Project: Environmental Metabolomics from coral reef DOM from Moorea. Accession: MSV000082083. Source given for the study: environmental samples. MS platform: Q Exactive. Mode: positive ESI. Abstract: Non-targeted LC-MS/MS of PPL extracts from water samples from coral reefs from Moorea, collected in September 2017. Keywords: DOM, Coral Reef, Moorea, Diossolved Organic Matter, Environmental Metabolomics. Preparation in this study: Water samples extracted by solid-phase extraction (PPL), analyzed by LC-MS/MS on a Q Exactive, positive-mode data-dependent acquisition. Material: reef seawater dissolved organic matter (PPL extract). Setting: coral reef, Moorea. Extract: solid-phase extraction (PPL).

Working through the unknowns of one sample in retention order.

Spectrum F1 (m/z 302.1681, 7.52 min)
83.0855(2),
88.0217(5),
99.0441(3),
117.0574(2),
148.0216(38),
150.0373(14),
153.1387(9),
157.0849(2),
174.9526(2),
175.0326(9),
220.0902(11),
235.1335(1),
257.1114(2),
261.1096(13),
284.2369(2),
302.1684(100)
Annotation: Small ions: 99.0441 C5H7O2+. Formula: undetermined. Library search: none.

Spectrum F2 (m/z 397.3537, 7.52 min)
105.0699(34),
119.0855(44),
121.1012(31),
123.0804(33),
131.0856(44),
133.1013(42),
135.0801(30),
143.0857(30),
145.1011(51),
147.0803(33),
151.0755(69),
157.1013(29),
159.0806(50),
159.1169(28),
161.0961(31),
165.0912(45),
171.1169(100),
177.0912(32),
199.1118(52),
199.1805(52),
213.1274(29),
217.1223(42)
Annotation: The ion at 199.1805 would be the monomer if this is a proton-bound dimer. Ranked ion formulas (unconfirmed): C22H45N4O2+, score 0.53. If right, neutral C22H44N4O2, [M+H]+. If C22H45N4O2+: fragment formulas: 199.1805 C11H23N2O+, 199.1118 C14H15O+, 171.1169 C13H15+, 151.0755 C9H11O2+. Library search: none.

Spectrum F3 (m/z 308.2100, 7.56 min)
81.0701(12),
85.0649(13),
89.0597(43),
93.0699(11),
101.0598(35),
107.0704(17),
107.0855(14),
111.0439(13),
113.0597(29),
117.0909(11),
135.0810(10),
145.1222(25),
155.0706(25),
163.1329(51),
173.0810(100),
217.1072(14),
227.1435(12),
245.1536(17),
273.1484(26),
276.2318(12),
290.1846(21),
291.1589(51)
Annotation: Small ions: 145.1222 C8H17O2+, 101.0598 C5H9O2+, 89.0597 C4H9O2+. Formula: undetermined. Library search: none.

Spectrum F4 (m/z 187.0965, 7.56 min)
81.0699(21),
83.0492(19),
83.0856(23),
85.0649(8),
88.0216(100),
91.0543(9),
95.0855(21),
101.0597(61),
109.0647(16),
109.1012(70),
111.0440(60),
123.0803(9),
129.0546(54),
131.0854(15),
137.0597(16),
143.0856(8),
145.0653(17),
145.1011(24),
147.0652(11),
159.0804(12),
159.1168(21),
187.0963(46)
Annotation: Composition C9H15O4+; not identified further. Estimated probability 0.99.
Structure candidates for C9H14O4 [M+H]+, most likely first: 6-oxo-6-prop-2-enoxyhexanoic acid, C=CCOC(=O)CCCCC(=O)O (0.12); 2-methyl-1,4-dioxecane-5,10-dione, CC1COC(=O)CCCCC(=O)O1 (0.08); something else (0.80)

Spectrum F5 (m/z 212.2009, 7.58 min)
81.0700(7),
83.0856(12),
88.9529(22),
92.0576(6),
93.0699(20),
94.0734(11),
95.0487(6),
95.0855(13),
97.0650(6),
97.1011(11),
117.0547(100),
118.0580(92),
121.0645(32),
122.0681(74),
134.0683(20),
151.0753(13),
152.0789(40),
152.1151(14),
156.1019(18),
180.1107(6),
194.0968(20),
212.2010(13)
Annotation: Assigned ions: 95.0855 C7H11+, 93.0699 C7H9+. Ion formula probably C13H26NO+. Much of the strong signal is not assigned to this ion.

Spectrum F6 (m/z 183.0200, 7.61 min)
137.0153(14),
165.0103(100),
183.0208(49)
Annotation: Precursor loses H2O to 165.0103, CH2O2 to 137.0153. C9H8ClO2+; most likely C9H7ClO2 as [M+H]+. No structure assigned. Estimated probability 0.88.
Structure candidates for C9H7ClO2 [M+H]+, most likely first: 4-chlorocinnamic acid, O=C(O)C=Cc1ccc(Cl)cc1 (0.28); 3-(2-chlorophenyl)prop-2-enoic acid, O=C(O)C=Cc1ccccc1Cl (0.06); 6-chloro-3-methyl-3H-2-benzofuran-1-one, CC1OC(=O)c2cc(Cl)ccc21 (0.04); 3-(3-chlorophenyl)prop-2-enoic acid, O=C(O)C=Cc1cccc(Cl)c1 (0.03); something else (0.59)

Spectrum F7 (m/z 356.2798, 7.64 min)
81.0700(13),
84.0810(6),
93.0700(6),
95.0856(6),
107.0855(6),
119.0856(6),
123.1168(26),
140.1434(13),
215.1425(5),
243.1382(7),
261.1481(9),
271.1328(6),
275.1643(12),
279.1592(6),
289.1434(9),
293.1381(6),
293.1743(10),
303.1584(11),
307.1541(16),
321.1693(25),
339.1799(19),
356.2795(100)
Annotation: Composition C20H38NO4+; not identified further. This scan alone may not settle the call.

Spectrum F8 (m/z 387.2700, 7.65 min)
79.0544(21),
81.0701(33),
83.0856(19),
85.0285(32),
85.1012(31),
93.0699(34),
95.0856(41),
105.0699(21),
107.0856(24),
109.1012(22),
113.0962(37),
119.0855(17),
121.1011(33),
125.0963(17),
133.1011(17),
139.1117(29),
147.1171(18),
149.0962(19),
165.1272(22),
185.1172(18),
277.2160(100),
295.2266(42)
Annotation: Small ions: 113.0962 C7H13O+, 95.0856 C7H11+, 93.0699 C7H9+. Formula: undetermined. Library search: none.

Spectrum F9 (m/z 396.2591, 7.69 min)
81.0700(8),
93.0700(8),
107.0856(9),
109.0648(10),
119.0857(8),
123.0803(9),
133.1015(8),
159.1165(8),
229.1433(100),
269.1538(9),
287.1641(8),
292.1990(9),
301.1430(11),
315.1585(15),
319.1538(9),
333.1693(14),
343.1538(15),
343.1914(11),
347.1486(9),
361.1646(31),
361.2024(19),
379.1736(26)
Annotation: Composition C18H38NO8+; not identified further. Much of the strong signal is not assigned to this ion.

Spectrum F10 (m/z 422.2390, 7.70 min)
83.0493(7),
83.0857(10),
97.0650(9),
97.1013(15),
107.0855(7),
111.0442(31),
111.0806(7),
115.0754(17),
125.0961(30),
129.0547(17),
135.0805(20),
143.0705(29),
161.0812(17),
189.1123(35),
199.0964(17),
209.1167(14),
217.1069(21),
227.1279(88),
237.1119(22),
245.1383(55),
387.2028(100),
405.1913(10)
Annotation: Precursor loses H2O + NH3 to 387.2028. Composition C19H36NO9+; not identified further. Class: Glycerolipids. Estimated probability 1.00.

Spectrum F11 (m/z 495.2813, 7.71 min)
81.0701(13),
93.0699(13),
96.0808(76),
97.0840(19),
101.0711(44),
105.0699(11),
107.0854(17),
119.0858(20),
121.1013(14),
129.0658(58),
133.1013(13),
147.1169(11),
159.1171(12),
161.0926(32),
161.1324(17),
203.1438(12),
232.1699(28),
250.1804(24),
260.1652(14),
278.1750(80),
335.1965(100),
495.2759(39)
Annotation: Small ions: 129.0658 C5H9N2O2+, 101.0711 C4H9N2O+, 96.0808 C6H10N+. Ranked ion formulas (unconfirmed): C24H39N4O7+, score 0.26. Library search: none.

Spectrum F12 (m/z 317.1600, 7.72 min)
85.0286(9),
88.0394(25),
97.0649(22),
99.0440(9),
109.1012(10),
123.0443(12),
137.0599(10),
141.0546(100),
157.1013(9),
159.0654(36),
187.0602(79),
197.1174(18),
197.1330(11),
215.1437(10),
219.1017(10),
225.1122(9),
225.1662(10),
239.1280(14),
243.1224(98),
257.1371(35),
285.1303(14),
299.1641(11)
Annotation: Peaks explained: 243.1224 C12H19O5+, 141.0546 C7H9O3+. C15H25O7+; most likely C15H24O7 as [M+H]+. No structure assigned. Estimated probability 0.88.

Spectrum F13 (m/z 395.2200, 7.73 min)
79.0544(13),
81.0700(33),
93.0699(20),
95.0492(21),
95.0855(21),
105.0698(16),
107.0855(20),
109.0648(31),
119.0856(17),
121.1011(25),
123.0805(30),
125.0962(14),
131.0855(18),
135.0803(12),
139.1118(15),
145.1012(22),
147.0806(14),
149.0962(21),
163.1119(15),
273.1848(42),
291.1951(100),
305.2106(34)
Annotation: Small ions: 123.0805 C8H11O+, 109.0648 C7H9O+, 81.0700 C6H9+. Formula: undetermined. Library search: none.

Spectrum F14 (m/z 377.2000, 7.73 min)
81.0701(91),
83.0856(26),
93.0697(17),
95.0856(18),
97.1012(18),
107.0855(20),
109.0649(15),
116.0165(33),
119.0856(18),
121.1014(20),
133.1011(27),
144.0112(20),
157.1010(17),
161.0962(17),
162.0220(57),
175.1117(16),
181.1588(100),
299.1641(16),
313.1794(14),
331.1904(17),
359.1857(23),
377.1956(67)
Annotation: Small ions: 133.1011 C10H13+, 83.0856 C6H11+, 81.0701 C6H9+. Formula: undetermined. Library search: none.

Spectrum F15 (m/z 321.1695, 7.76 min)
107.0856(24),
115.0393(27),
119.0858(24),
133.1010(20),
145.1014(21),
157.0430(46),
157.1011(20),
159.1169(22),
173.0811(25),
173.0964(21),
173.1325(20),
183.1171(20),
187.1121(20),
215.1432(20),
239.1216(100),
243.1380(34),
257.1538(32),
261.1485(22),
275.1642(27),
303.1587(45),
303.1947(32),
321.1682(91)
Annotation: Precursor loses H2O to 303.1587, CH2O2 to 275.1642, C2H4O2 to 261.1485, CH2O2 + H2O to 257.1538. Ion formula probably C18H25O5+. Estimated probability 0.84.

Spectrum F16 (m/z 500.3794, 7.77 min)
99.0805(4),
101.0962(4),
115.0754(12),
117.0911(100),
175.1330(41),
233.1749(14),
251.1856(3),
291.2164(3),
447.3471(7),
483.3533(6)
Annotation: [M+NH4]+ of C24H50O9, probably PPG (8), CC(O)COC(C)COC(C)COC(C)COC(C)COC(C)COC(C)COC(C)CO. Class: Organooxygen compounds. Estimated probability 0.77.
Structure candidates for C24H50O9 [M+NH4]+, most likely first: PPG (8), CC(O)COC(C)COC(C)COC(C)COC(C)COC(C)COC(C)COC(C)CO (0.77); OCCCOCCCOCCCOCCCOCCCOCCCOCCCOCCCO (0.05); CC(O)COC(C)COC(C)COC(C)COCC(C)OCC(C)OCC(C)OCC(C)O (0.04); something else (0.14)

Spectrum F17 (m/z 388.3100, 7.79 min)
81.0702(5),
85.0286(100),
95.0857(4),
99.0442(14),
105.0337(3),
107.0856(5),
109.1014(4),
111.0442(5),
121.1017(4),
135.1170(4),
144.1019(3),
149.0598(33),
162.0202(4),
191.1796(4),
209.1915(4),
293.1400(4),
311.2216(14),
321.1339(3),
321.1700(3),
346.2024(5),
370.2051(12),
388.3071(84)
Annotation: Small ions: 107.0856 C8H11+, 99.0442 C5H7O2+, 85.0286 C4H5O2+. Formula: undetermined. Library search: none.

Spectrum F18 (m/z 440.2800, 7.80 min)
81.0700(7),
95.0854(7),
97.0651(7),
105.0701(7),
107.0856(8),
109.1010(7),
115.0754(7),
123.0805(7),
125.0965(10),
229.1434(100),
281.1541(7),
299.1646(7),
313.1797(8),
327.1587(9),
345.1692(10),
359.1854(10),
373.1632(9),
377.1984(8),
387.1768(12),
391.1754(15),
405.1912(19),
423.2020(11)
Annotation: Small ions: 125.0965 C8H13O+, 107.0856 C8H11+, 97.0651 C6H9O+. Ranked ion formulas (unconfirmed): C27H38NO4+, score 0.34. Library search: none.

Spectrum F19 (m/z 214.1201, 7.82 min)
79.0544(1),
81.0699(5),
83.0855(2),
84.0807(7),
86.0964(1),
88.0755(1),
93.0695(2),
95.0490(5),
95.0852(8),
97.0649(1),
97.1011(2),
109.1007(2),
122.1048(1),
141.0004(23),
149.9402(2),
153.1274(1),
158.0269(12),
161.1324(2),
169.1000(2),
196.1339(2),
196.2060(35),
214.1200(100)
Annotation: Ion formula probably C12H17NNaO+. This ion alone may not settle the call.

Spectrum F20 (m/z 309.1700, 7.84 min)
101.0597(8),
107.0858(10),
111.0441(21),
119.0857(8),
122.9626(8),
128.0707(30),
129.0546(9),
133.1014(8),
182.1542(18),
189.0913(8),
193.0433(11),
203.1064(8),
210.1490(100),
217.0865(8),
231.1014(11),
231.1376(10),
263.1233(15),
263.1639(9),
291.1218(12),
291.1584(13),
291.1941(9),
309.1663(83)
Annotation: Precursor loses H2O to 291.1584. Small ions: 128.0707 C6H10NO2+, 111.0441 C6H7O2+, 107.0858 C8H11+. Formula: undetermined. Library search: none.

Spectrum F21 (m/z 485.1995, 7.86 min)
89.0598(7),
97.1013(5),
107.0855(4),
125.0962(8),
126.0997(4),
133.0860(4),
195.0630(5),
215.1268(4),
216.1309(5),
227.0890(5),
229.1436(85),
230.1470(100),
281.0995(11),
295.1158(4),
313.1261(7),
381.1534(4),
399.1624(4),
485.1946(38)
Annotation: C21H34NaO11+; most likely C21H34O11 as [M+Na]+. No structure assigned.

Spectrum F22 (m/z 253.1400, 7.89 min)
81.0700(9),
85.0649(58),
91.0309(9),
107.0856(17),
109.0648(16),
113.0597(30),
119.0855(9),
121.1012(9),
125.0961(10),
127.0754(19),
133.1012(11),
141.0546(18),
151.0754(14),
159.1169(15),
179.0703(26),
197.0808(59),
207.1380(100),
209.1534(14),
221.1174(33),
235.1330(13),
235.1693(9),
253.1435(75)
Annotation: Small ions: 127.0754 C7H11O2+, 113.0597 C6H9O2+, 85.0649 C5H9O+. Formula: undetermined. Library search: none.
